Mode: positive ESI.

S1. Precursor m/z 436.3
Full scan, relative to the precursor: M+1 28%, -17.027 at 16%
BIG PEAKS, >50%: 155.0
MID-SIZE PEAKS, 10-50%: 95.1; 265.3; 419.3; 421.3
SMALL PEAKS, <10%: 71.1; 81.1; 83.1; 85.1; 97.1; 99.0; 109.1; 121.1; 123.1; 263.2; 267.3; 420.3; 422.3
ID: Ion formula probably C21H43NO6P+. This scan alone may not settle the call. Eluted at 1.6 min. Energy setting: 20.

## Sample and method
Source: Homo sapiens
Mass spectrometer: Bruker Impact II QqTOF
Preparation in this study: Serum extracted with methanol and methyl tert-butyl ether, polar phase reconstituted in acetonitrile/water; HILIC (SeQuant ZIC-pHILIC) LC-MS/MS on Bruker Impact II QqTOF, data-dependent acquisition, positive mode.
Clinical group: compensated NAFLD-related cirrhosis
Method: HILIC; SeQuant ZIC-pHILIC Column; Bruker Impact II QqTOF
Material: serum
Sample: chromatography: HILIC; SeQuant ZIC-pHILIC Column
Dataset: Cirrhosis-related metabolomics study
